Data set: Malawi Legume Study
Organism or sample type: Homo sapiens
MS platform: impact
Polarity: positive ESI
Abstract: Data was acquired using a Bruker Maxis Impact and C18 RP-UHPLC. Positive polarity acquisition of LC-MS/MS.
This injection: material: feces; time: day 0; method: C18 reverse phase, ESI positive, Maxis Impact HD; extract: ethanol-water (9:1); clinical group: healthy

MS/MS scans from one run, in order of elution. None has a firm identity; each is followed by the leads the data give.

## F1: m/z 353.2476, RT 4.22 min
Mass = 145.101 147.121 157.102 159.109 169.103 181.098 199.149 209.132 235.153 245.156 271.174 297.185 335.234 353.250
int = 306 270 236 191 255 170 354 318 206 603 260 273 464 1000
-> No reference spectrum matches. No formula scored well. Precursor loses C4H8 to 297.185. Small ions: 157.102 C12H13+, 145.101 C11H13+.

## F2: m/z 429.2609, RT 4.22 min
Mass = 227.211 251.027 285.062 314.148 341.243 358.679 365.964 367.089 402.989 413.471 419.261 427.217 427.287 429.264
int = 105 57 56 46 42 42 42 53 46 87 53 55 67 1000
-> Tentative composition C24H38NaO5+. A better scan would help confirm this.

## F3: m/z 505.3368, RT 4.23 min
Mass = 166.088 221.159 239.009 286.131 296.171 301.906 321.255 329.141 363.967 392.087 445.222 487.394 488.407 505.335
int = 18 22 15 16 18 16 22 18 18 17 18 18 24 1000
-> Tentative composition C24H50NaO9+. Another ion of the same compound would help confirm this.

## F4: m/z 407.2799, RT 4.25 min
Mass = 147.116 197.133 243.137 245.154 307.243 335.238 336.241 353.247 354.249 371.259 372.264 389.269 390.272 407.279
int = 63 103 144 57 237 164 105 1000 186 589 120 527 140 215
assignment = [C11H15+] [C15H17+] - [C16H21O2+] [C23H31+] [C24H31O+ (loss of H8O4)] - [C24H33O2+ (loss of 3 H2O)] - [C24H35O3+ (loss of 2 H2O)] - [C24H37O4+ (loss of H2O)] - [C24H39O5+ precursor]
-> Tentatively 3-alpha-7-beta-12-keto, CC(CCC(=O)O)C1CCC2C3C(O)CC4CC(O)CCC4(C)C3CC(=O)C12C (C24H38O5, [M+H]+). Likely class: Steroids and steroid derivatives.
Structure candidates for C24H38O5 [M+H]+, most likely first: 3-alpha-7-beta-12-keto, CC(CCC(=O)O)C1CCC2C3C(O)CC4CC(O)CCC4(C)C3CC(=O)C12C: 56%; 3alpha,12beta-Dihydroxy-11-oxo-5beta-cholan-24-oic Acid, CC(CCC(=O)O)C1CCC2C3CCC4CC(O)CCC4(C)C3C(=O)C(O)C12C: 5%; CC(CCC(=O)O)C1CC(=O)C2C3CCC4CC(O)CCC4(C)C3CC(O)C12C: 4%; other: 35%

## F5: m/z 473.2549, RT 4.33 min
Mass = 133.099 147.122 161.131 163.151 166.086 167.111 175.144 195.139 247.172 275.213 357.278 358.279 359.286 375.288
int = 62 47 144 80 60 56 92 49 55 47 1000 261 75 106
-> The ion is C24H41O7S+. A better scan would help confirm this. Much of the strong signal is not assigned to this ion.

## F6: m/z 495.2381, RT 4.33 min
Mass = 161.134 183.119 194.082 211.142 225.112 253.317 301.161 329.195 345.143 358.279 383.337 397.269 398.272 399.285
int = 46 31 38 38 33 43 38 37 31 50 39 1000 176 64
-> The ion is C24H40NaO7S+. A better scan would help confirm this.

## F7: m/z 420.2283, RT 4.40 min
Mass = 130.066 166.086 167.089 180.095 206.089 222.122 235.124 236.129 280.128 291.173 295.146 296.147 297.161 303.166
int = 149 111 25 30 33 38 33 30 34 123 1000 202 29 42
assignment = [C9H8N+] [C9H12NO2+] - - - - - - - - [C18H19N2O2+] - - -
-> Tentative composition C25H30N3O3+.

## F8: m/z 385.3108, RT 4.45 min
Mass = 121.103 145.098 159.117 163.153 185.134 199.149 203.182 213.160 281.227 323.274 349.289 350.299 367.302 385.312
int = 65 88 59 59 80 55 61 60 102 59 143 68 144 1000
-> Tentative composition C26H41O2+.

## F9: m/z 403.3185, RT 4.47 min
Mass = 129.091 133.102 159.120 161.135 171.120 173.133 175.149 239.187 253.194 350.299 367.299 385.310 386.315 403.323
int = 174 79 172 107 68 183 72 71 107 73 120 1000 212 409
assignment = [C7H13O2+] - - - - [C13H17+] [C13H19+] - - - [C26H39O+ (loss of 2 H2O)] [C26H41O2+ (loss of H2O)] - [C26H43O3+ precursor]
-> Tentative composition C26H43O3+. A better scan would help confirm this.

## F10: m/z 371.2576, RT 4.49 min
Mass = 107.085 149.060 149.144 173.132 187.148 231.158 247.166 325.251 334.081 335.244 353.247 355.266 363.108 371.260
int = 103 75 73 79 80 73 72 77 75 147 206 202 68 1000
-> The ion is C24H35O3+. May be an in-source fragment.

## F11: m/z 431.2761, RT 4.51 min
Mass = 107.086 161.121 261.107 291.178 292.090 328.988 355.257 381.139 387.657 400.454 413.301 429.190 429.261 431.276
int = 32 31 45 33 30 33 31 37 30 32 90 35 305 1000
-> Tentative composition C24H40NaO5+. A better scan would help confirm this.

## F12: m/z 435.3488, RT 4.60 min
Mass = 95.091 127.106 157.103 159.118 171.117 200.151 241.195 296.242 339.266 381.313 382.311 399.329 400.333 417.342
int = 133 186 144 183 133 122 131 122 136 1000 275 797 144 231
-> Tentative composition C27H47O4+.

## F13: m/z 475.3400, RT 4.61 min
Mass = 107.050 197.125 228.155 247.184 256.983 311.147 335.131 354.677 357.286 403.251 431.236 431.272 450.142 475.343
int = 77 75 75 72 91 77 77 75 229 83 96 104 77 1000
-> Tentative composition C29H47O5+. A better scan would help confirm this.

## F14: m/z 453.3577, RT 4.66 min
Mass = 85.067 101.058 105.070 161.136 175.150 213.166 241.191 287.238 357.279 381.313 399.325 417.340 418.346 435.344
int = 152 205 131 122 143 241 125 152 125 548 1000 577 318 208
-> The ion is C27H49O5+.

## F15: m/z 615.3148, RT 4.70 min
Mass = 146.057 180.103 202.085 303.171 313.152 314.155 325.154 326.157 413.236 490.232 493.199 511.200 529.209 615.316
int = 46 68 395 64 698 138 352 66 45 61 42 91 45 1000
assignment = [C7H9NNaO+] [C10H14NO2+] - - - - - - - - - - [C27H30N4NaO6+ (loss of C6H14)] [C33H44N4NaO6+ precursor]
-> Tentatively Urobilinogen, CCC1=C(C)C(Cc2[nH]c(Cc3[nH]c(CC4NC(=O)C(C)=C4CC)c(C)c3CCC(=O)O)c(CCC(=O)O)c2C)NC1=O (C33H44N4O6, [M+Na]+). Likely class: Tetrapyrroles and derivatives.
Structure candidates for C33H44N4O6 [M+Na]+, most likely first: Urobilinogen, CCC1=C(C)C(Cc2[nH]c(Cc3[nH]c(CC4NC(=O)C(C)=C4CC)c(C)c3CCC(=O)O)c(CCC(=O)O)c2C)NC1=O: 53%; CCC1=C(C)C(Cc2[nH]c(Cc3[nH]c(CC4NC(=O)C(CC)=C4C)c(C)c3CCC(=O)O)c(CCC(=O)O)c2C)NC1=O: 16%; other: 31%

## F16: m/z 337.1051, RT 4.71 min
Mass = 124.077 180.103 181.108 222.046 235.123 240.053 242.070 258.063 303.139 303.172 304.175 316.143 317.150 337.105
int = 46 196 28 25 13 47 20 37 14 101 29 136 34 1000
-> The ion is C18H18NaO5+. Another ion of the same compound would help confirm this.

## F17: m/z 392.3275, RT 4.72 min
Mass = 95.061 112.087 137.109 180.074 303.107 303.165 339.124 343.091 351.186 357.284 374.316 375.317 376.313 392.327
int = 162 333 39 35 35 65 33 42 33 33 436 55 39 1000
assignment = [C5H7N2+] [C5H10N3+] - - - - - - - - [C23H40N3O+ (loss of H2O)] - - [C23H42N3O2+ precursor]
-> Likely formula C23H41N3O2 ([M+H]+, ion C23H42N3O2+).

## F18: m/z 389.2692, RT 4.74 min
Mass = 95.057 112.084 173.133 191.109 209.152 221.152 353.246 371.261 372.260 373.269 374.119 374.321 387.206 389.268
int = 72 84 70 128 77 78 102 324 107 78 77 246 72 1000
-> Tentative composition C24H37O4+.

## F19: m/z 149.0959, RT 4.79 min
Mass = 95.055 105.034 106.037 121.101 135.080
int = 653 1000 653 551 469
assignment = - [C7H5O+ (loss of C3H8)] - [C9H13+ (loss of CO)] [C9H11O+ (loss of CH2)]
-> Likely formula C10H12O ([M+H]+, ion C10H13O+).
Structure candidates for C10H12O [M+H]+, most likely first: 3-propyl-3H-cyclopenta[c]furan, CCCC1OC=C2C=CC=C21: 38%; Mesitaldehyde, Cc1cc(C)c(C=O)c(C)c1: 9%; 3,3-bis(ethenyl)-7-oxabicyclo[4.1.0]hept-1(6)-ene, C=CC1(C=C)CCC2=C(C1)O2: 5%; other: 48%

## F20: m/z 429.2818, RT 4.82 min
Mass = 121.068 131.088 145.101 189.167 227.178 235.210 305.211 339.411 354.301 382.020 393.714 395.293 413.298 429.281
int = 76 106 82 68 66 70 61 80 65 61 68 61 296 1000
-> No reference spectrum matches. No formula scored well. Precursor loses H2S to 395.293. Small ions: 145.101 C11H13+.

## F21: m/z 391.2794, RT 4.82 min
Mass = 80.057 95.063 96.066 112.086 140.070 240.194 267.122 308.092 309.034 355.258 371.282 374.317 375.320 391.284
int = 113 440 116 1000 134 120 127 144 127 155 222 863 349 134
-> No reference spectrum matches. No formula scored well. Precursor loses 2 H2O to 355.258.

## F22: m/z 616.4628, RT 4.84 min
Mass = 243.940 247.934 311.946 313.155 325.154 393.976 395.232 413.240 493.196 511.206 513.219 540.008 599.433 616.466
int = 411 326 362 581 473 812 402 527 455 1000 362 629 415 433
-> The ion is C30H66NO11+. A better scan would help confirm this. Much of the strong signal is not assigned to this ion.

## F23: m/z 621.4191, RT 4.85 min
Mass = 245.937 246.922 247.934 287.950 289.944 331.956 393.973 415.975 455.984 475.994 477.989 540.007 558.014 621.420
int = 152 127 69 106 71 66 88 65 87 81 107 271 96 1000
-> The ion is C30H62NaO11+. Another ion of the same compound would help confirm this.

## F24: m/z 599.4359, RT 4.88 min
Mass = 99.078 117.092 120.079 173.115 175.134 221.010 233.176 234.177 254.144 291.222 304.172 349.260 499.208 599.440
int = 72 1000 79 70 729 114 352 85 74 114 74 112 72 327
assignment = - [C6H13O2+] - - [C9H19O3+] - [C12H25O4+] - - - - [C18H37O6+] - [C30H63O11+ precursor]
-> Tentatively PPG (10), CC(O)COC(C)COC(C)COC(C)COC(C)COC(C)COC(C)COC(C)COC(C)COC(C)CO (C30H62O11, [M+H]+). Likely class: Organooxygen compounds.
Structure candidates for C30H62O11 [M+H]+, most likely first: PPG (10), CC(O)COC(C)COC(C)COC(C)COC(C)COC(C)COC(C)COC(C)COC(C)COC(C)CO: 60%; CC(O)COC(C)COC(C)COC(C)COC(C)COCC(C)OCC(C)OCC(C)OCC(C)OCC(C)O: 17%; other: 23%

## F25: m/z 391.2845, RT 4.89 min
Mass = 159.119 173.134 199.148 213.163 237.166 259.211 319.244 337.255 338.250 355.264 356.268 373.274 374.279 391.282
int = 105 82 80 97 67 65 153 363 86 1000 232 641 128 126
assignment = - [C13H17+] [C15H19+] [C16H21+] - - [C24H31+ (loss of H8O4)] - - [C24H35O2+ (loss of 2 H2O)] - [C24H37O3+ (loss of H2O)] - [C24H39O4+ precursor]
-> The ion is C24H39O4+. Likely class: Steroids and steroid derivatives. A better scan would help confirm this.

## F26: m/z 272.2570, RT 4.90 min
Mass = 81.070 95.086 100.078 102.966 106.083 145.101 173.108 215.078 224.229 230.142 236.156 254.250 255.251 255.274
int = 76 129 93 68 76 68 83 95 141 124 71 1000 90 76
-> The ion is C16H34NO2+. A better scan would help confirm this.

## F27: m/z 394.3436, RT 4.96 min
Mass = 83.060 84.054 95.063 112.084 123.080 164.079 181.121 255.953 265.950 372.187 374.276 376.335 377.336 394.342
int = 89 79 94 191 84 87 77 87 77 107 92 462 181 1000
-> The ion is C23H44N3O2+. A better scan would help confirm this.

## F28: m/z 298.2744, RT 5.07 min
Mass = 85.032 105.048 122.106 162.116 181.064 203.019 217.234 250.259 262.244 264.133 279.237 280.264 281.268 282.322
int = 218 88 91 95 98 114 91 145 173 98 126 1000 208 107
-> The ion is C18H36NO2+.

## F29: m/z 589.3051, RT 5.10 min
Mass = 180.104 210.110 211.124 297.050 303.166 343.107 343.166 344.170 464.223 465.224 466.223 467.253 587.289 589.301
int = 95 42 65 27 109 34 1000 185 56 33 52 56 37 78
assignment = - - [C14H15N2+] - [C12H23N4O5+] - [C19H23N2O4+] - [C31H30NO3+] - [C27H32NO6+] [C27H35N2O5+] - [C33H41N4O6+ precursor]
-> Tentative composition C33H41N4O6+. A better scan would help confirm this.
Structure candidates for C33H40N4O6 [M+H]+, most likely first: C=CC1=C(C)C(CC2=NC(=Cc3[nH]c(CC4NC(=O)C(C)=C4CC)c(C)c3CCC(=O)O)C(CCC(=O)O)=C2C)NC1=O: 25%; other: 75%
